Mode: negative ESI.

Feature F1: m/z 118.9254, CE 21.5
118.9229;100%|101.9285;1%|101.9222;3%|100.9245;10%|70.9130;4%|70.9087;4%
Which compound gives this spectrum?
Likely inorganic or metal-containing ion. The spectrum may be mixed. Eluted at 22.2 min.

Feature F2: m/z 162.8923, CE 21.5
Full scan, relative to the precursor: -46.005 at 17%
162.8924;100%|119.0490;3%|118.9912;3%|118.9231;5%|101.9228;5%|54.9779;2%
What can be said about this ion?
Likely inorganic or metal-containing ion. Eluted at 22.2 min.

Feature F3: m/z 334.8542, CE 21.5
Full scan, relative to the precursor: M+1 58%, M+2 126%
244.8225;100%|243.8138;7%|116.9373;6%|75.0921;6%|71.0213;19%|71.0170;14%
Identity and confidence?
Likely inorganic or metal-containing ion. This scan alone may not settle the call. Eluted at 22.2 min.

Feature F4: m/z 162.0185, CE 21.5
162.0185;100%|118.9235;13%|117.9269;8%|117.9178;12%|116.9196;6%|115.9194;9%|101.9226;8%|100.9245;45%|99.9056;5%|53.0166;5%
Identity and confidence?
Likely inorganic or metal-containing ion. The spectrum may be mixed. Eluted at 22.2 min.

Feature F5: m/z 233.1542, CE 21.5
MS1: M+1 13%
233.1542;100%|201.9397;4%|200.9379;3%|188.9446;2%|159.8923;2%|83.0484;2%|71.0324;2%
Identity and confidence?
Likely inorganic or metal-containing ion. This scan alone may not settle the call. Eluted at 22.2 min.

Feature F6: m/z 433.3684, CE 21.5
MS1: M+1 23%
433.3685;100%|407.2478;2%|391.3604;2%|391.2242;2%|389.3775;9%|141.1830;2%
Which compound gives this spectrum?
Tentative composition C28H49O3-. Eluted at 22.2 min.
Peaks: m/z 433.3685 C28H49O3- precursor | m/z 389.3775 C27H49O-

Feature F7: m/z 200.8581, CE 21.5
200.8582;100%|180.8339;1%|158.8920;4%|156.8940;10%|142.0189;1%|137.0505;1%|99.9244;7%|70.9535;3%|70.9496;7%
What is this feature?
Likely inorganic or metal-containing ion. Eluted at 22.2 min.

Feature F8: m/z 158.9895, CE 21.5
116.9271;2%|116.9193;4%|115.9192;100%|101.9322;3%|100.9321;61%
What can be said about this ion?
Likely inorganic or metal-containing ion. The spectrum may be mixed. Eluted at 22.2 min.

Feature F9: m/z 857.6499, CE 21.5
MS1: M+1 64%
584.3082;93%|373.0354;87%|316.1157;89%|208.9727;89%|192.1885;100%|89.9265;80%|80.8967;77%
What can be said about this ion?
Tentative composition C52H89O9-. This scan alone may not settle the call. Much of the strong signal is not assigned to this ion. Eluted at 22.2 min.

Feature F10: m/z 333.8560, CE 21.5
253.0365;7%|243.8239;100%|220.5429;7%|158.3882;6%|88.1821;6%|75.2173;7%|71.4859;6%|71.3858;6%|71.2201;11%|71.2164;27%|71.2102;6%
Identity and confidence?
Likely inorganic or metal-containing ion. This scan alone may not settle the call. Eluted at 22.2 min.

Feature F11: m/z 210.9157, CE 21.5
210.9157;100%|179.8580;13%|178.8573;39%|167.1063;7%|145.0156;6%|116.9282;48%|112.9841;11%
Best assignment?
Likely inorganic or metal-containing ion. Eluted at 22.3 min.

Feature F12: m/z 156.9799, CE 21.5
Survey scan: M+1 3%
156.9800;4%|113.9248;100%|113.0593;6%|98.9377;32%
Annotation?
Likely inorganic or metal-containing ion. Eluted at 22.3 min.

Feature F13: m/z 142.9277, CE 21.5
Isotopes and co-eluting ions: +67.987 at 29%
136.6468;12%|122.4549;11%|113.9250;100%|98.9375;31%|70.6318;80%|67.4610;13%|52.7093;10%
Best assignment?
Likely inorganic or metal-containing ion. This scan alone may not settle the call. Eluted at 22.3 min.

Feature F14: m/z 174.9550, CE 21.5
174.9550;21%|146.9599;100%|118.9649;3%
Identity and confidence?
Probably not a sample metabolite as such: calcium adduct ion, CaC3H3O6-. Eluted at 22.3 min.

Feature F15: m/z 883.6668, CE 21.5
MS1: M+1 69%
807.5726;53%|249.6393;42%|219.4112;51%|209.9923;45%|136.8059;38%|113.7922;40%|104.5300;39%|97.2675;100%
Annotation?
Tentative composition C54H91O9-. This scan alone may not settle the call. Much of the strong signal is not assigned to this ion. Eluted at 22.4 min.

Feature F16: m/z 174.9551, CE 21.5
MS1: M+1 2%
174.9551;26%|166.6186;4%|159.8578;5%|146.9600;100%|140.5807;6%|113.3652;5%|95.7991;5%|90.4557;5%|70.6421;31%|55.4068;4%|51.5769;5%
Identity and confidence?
Likely inorganic or metal-containing ion. This scan alone may not settle the call. Eluted at 22.5 min.

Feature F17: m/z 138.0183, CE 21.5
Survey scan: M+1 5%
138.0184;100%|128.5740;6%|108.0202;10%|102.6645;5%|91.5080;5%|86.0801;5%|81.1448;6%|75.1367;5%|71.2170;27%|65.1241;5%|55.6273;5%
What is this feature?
Likely inorganic or metal-containing ion. This scan alone may not settle the call. Eluted at 22.5 min.

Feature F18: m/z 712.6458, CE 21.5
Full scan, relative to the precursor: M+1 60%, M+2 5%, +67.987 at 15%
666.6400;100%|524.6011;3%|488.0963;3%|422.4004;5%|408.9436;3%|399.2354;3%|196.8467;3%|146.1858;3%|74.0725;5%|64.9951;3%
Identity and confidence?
Ion formula C43H86NO6-; adduct and structure open. Class: Sphingolipids. This scan alone may not settle the call. Eluted at 22.5 min.
Peaks: m/z 666.6400 C42H84NO4- | m/z 422.4004 C27H52NO2-

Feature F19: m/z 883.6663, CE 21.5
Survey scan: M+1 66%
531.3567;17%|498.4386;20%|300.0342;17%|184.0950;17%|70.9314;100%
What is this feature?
Tentative composition C54H91O9-. This scan alone may not settle the call. Much of the strong signal is not assigned to this ion. Eluted at 22.6 min.

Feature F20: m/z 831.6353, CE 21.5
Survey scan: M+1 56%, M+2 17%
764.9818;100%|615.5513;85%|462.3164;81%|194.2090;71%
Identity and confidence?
Tentative composition C50H87O9-. This scan alone may not settle the call. Much of the strong signal is not assigned to this ion. Eluted at 22.6 min.

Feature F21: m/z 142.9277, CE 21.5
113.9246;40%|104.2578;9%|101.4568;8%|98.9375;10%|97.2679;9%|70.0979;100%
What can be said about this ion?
Likely inorganic or metal-containing ion. This scan alone may not settle the call. The spectrum may be mixed. Eluted at 22.6 min.

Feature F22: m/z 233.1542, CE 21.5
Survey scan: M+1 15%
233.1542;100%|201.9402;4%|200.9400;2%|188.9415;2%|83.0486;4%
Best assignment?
Likely inorganic or metal-containing ion. This scan alone may not settle the call. Eluted at 22.6 min.

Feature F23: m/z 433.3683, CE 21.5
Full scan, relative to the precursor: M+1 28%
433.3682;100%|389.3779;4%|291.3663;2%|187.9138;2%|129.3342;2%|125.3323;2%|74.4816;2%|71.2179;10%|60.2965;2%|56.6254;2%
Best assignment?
Ion formula C28H49O3-; adduct and structure open. This scan alone may not settle the call. Eluted at 22.6 min.

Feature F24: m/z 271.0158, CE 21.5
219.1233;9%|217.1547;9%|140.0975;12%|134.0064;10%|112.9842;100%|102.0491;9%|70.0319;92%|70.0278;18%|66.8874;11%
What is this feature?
Likely inorganic or metal-containing ion. This scan alone may not settle the call. Eluted at 22.6 min.

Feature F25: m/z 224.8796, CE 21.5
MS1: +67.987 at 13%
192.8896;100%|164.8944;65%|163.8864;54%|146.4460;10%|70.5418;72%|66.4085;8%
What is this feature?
Likely inorganic or metal-containing ion. Eluted at 22.6 min.

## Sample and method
Species: Solanum lycopersicum
Mass spectrometer: Thermo Q Exactive Plus Orbitrap
Study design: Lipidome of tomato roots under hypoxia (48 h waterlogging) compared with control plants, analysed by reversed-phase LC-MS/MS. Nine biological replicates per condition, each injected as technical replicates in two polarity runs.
Sample: material: roots; strain: Moneymaker; extract: isopropanol/chloroform/methanol lipid extraction; method: C30 reversed phase, negative mode; treatment: control (no waterlogging)
Study: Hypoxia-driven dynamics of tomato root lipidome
